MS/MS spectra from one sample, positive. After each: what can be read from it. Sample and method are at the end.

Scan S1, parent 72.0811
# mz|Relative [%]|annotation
42.0339|19.2|C2H4N+
44.0499|100.0|C2H6N+
44.0751|2.5|
55.9361|9.9|
55.9577|3.8|
72.0802|12.5|C4H10N+ (precursor)
Annotation: Tentative composition C4H10N+.

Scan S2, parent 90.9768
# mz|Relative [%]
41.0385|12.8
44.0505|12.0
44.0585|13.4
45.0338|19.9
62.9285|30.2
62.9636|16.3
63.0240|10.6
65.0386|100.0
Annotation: No confident match or formula.

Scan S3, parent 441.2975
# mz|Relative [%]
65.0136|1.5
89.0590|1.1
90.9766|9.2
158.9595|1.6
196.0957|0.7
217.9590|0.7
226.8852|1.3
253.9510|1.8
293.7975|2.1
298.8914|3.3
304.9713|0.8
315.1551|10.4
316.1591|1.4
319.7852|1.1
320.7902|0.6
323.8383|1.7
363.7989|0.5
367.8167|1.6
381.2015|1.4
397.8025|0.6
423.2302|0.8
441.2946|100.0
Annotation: Tentative composition C26H42NaO4+. The call may need more than this one scan.

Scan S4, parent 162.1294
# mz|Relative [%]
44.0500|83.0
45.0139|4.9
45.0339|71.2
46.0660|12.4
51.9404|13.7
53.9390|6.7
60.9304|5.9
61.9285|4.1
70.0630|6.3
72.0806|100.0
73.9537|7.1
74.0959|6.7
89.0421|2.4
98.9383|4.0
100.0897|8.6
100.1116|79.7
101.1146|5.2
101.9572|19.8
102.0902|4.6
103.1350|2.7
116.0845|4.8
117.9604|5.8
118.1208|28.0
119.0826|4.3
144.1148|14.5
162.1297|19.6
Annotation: Fragments with one fitting formula: 100.1116 C6H14N+, 74.0959 C4H12N+, 72.0806 C4H10N+, 44.0500 C2H6N+.

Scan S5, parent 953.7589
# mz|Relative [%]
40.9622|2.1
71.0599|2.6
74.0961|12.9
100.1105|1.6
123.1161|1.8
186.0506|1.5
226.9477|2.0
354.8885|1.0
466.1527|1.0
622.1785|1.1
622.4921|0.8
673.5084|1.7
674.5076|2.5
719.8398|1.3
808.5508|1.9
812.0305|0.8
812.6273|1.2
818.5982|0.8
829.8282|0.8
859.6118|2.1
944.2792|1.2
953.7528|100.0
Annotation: Fragments with one fitting formula: 123.1161 C9H15+, 74.0961 C4H12N+, 71.0599 C3H7N2+.

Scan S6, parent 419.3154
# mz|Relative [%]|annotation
43.0552|27.5|C3H7+
44.0580|3.6|
57.0705|62.0|C4H9+
64.9783|6.5|
71.0856|100.0|C5H11+
85.1011|37.8|C6H13+
90.9756|3.0|
119.0839|6.8|
119.9527|5.3|
121.0266|6.6|
149.0216|72.6|
243.0984|3.1|
260.0392|3.2|
272.8989|3.8|
282.7971|2.8|
283.9370|7.7|
294.8038|9.1|
347.1506|4.4|
372.1906|6.1|
Annotation: Tentative composition C26H43O4+. The call may need more than this one scan.

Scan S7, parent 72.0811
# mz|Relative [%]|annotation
42.0341|16.9|C2H4N+
44.0500|100.0|C2H6N+
55.9354|23.3|
56.0485|10.6|C3H6N+
57.0571|19.0|
Annotation: Tentative composition C4H10N+.

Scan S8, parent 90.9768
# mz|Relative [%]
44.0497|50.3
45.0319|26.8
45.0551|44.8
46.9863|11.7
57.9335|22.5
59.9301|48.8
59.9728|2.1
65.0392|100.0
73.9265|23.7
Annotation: Losses from the precursor: CO2 to 46.9863.

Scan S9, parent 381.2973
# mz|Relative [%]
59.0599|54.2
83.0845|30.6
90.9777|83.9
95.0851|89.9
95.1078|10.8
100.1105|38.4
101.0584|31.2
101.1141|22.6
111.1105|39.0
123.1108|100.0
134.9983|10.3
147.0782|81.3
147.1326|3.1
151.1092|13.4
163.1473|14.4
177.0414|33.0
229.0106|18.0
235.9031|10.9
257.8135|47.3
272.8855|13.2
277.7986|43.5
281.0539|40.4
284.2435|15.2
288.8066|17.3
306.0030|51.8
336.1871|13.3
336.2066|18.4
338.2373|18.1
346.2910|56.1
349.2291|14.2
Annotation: Fragments with one fitting formula: 95.0851 C7H11+, 83.0845 C6H11+, 59.0599 C2H7N2+.

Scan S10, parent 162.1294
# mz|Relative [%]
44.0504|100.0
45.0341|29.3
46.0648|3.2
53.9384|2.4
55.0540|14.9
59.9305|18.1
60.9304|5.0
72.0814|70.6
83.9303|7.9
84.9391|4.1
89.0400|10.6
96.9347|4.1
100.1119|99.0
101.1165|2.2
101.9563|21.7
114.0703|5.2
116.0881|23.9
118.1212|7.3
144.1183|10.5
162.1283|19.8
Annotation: Losses from the precursor: H2O to 144.1183, C2H6O to 116.0881. Fragments with one fitting formula: 100.1119 C6H14N+, 55.0540 C4H7+, 44.0504 C2H6N+.

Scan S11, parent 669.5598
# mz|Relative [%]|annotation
45.0339|1.1|C2H5O+
121.1015|0.9|C9H13+
145.0647|0.6|C10H9O+
149.1330|0.5|C11H17+
165.1649|0.6|
301.2114|12.3|C18H30NaO2+
302.2148|1.4|
369.3547|1.4|
370.3473|0.6|
398.8862|0.5|
669.5564|100.0|C45H74NaO2+ (precursor)
Annotation: Tentatively the lipid CE 18:3 (C45H74O2, [M+Na]+).

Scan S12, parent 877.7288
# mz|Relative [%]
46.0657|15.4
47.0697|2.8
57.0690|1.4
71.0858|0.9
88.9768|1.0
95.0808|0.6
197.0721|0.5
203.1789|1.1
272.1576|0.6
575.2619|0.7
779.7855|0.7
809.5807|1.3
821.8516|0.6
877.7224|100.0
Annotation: Fragments with one fitting formula: 71.0858 C5H11+, 57.0690 C4H9+, 46.0657 C2H8N+.

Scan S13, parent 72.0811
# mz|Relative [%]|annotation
42.0333|19.2|C2H4N+
44.0503|100.0|C2H6N+
44.0755|2.8|
55.9340|12.4|
56.0489|5.9|C3H6N+
72.0809|45.6|C4H10N+ (precursor)
Annotation: Tentative composition C4H10N+.

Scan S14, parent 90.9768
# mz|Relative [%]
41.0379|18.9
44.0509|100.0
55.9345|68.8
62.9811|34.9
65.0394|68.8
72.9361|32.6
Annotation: Losses from the precursor: CO to 62.9811.

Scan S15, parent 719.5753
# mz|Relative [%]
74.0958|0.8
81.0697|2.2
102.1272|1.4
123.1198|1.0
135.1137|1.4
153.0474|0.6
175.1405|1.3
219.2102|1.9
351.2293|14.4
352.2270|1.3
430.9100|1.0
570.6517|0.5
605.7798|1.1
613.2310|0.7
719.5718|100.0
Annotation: Tentative formulas, best first: C39H79N2O9+ (score 0.10, explains 63%). Fragments with one fitting formula: 102.1272 C6H16N+, 81.0697 C6H9+, 74.0958 C4H12N+.

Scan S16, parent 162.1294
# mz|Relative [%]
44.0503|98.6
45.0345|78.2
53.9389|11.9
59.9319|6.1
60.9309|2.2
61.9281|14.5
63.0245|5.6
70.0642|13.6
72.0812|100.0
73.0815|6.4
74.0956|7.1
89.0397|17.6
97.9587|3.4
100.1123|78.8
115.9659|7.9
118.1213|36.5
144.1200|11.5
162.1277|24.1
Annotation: Fragments with one fitting formula: 100.1123 C6H14N+, 74.0956 C4H12N+, 44.0503 C2H6N+.

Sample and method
Sample origin: Homo sapiens
Instrument: 6545 Q-TOF LC/MS
Study: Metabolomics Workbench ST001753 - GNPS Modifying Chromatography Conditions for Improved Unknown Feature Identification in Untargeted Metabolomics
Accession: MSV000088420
